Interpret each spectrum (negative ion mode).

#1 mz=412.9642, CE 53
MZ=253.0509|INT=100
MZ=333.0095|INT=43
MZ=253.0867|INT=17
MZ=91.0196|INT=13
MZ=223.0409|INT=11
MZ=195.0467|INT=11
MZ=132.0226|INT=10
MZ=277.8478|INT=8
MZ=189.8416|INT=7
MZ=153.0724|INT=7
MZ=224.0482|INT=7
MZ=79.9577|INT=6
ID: Composition C15H9O10S2-; not identified further. Some main peaks are unassigned, so the spectrum may be mixed. It comes off at 447 s.

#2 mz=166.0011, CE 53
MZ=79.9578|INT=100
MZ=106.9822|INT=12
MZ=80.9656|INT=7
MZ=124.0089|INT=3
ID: Likely inorganic or metal-containing ion. The spectrum may be mixed. It comes off at 447 s.

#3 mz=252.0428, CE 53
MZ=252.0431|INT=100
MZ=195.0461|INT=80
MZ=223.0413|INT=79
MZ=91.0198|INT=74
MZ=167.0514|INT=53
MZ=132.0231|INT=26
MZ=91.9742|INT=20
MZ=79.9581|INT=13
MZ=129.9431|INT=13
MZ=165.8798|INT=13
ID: Ranked ion formulas (unconfirmed): C12H11ClNO3- (score 0.26, explains 72%). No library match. It comes off at 451 s.

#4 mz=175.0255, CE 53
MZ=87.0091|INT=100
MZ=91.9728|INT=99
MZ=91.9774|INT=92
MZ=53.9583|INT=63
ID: Likely inorganic or metal-containing ion. It comes off at 451 s.

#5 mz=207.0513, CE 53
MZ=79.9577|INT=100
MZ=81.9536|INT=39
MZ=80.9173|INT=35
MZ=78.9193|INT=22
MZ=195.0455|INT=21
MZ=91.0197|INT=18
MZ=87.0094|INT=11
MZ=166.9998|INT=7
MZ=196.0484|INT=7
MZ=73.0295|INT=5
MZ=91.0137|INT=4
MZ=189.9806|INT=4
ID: Best ion formula, uncertain: C7H11O7-. This scan alone may not settle the call. Some main peaks are unassigned, so the spectrum may be mixed. The spectrum may be mixed. It comes off at 451 s.

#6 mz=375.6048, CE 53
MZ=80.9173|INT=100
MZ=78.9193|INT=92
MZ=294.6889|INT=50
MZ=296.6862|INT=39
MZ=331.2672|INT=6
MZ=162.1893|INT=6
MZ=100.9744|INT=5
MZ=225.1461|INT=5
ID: Likely inorganic or metal-containing ion. It comes off at 454 s.

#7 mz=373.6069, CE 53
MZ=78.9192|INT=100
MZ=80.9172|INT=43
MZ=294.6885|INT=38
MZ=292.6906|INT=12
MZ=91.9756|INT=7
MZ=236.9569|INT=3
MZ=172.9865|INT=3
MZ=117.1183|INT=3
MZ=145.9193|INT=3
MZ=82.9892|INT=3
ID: Likely inorganic or metal-containing ion. It comes off at 454 s.

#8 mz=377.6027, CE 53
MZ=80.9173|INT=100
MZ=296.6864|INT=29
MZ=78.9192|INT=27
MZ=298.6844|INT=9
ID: Likely inorganic or metal-containing ion. It comes off at 457 s.

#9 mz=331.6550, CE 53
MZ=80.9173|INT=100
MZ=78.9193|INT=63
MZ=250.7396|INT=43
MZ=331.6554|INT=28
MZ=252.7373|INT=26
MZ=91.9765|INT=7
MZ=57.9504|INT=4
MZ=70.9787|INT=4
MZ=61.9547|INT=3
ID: Likely inorganic or metal-containing ion. It comes off at 457 s.

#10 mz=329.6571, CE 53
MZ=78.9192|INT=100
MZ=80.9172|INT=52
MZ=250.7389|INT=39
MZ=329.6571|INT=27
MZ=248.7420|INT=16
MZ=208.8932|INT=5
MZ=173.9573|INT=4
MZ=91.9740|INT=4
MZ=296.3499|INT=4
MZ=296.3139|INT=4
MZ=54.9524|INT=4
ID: Likely inorganic or metal-containing ion. It comes off at 457 s.

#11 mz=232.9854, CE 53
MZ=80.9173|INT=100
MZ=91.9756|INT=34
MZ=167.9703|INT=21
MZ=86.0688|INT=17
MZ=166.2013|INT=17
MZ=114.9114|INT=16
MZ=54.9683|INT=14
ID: Likely inorganic or metal-containing ion. It comes off at 457 s.

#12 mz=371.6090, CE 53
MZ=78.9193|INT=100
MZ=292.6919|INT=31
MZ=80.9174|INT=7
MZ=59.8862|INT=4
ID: Likely inorganic or metal-containing ion. It comes off at 457 s.

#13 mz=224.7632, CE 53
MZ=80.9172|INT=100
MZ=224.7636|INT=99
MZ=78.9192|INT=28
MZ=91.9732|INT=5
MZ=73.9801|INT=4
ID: Likely inorganic or metal-containing ion. This scan alone may not settle the call. It comes off at 458 s.

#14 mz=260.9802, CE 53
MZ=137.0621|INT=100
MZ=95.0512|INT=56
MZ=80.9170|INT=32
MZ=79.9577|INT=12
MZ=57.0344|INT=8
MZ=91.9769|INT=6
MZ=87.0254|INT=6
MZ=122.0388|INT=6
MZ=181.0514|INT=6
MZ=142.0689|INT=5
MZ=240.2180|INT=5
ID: Neutral losses: C6H12O6 to 80.9170. Formula: undetermined. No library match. The spectrum may be mixed. It comes off at 463 s.

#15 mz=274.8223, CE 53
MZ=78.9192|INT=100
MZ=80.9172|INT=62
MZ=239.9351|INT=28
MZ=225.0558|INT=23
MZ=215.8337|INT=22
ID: Likely inorganic or metal-containing ion. This scan alone may not settle the call. It comes off at 464 s.

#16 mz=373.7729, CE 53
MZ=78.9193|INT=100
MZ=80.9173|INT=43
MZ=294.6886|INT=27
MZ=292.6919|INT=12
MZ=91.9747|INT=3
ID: Likely inorganic or metal-containing ion. The spectrum may be mixed. It comes off at 464 s.

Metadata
Organism: Rattus norvegicus
MS platform: Thermo Q Exactive Orbitrap
Preparation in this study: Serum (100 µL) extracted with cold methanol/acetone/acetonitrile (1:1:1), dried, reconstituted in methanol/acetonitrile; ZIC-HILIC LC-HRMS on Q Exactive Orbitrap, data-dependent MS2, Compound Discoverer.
This injection: time: 3 weeks treatment; health: control (group housed); material: serum; treatment: vehicle (saline); chromatography: HILIC; SeQuant ZIC-HILIC (150 x 2.1mm,5um)
Dataset: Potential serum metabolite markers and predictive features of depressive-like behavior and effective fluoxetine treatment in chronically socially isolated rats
